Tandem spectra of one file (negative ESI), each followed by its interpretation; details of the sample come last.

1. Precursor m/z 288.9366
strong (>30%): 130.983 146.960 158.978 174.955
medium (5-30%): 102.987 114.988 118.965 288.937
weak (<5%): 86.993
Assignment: Reads as inorganic or metal-containing ion. Estimated probability 0.80. Retention time: 11.7 min. CE 40.

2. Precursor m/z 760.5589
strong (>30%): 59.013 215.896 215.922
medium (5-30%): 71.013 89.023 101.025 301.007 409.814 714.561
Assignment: Best ion formula, uncertain: C41H78NO11-. Some main peaks are unassigned, so the spectrum may be mixed. Retention time: 11.7 min. CE 40.

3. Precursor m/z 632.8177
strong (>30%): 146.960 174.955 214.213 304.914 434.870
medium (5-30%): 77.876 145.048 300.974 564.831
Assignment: Reads as inorganic or metal-containing ion. Estimated probability 0.80. Retention time: 11.7 min. CE 40.

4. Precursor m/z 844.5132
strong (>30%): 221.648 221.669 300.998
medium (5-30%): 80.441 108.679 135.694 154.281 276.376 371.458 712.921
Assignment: Best ion formula, uncertain: C45H76NNaO10P-. Another ion of the same compound would help confirm this. Some main peaks are unassigned, so the spectrum may be mixed. Retention time: 11.7 min. CE 40.

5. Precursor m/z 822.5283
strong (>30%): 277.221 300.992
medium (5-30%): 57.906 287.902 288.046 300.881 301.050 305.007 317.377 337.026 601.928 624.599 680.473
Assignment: Best ion formula, uncertain: C45H77NO10P-. Retention time: 11.7 min. CE 40.

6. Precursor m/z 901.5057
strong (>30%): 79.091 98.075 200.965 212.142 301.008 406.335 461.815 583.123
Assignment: Best ion formula, uncertain: C44H79NaO15P-. Another ion of the same compound would help confirm this. Retention time: 11.7 min. CE 40.

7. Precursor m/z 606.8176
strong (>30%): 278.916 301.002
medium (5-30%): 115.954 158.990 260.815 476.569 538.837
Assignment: Reads as inorganic or metal-containing ion. Estimated probability 0.65. Retention time: 11.7 min. CE 40.

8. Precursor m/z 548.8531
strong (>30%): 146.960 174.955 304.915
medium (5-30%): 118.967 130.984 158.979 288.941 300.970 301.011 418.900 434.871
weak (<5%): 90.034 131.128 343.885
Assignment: Reads as inorganic or metal-containing ion. Estimated probability 0.80. Retention time: 11.7 min. CE 40.

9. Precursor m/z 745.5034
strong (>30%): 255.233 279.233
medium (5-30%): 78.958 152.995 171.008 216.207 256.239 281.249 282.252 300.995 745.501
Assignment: Ion formula C40H74O10P-; adduct and structure open. A better scan would help confirm this. Retention time: 11.7 min. CE 40.

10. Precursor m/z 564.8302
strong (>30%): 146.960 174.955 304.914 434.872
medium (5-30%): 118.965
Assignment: Reads as inorganic or metal-containing ion. Estimated probability 0.80. Retention time: 11.7 min. CE 40.

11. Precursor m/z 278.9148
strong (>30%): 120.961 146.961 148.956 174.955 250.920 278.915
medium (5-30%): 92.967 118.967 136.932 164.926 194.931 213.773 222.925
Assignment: Reads as inorganic or metal-containing ion. Estimated probability 0.80. Retention time: 11.7 min. CE 40.

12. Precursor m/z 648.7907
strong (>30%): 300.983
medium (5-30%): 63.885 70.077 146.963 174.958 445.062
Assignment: Reads as inorganic or metal-containing ion. Estimated probability 0.80. Retention time: 11.7 min. CE 40.

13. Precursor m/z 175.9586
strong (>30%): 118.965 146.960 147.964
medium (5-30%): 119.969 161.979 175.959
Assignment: Reads as inorganic or metal-containing ion. Estimated probability 0.80. Retention time: 11.7 min. CE 40.

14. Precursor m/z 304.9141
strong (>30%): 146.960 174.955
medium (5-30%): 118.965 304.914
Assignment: Reads as inorganic or metal-containing ion. Estimated probability 0.80. Retention time: 11.7 min. CE 40.

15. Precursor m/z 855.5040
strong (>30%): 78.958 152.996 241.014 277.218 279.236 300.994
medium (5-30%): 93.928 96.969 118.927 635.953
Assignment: Best ion formula, uncertain: C45H76O13P-. A better scan would help confirm this. Retention time: 11.7 min. CE 40.

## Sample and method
Organism or sample type: Triticum aestivum
Instrument: Thermo Q Exactive HF-X Orbitrap
Study design: Two high-quality wheat cultivars with different processing quality were compared by untargeted metabolomics of mature grains. The design compares cultivar ZM7698 with ZM22 (the control), with six replicates each, in positive and negative ionisation modes.
Sample metadata: strain: Zhengmai 7698; method: negative polarity, C18; material: grain; extract: 80% methanol; sample source: wheat grains
Project: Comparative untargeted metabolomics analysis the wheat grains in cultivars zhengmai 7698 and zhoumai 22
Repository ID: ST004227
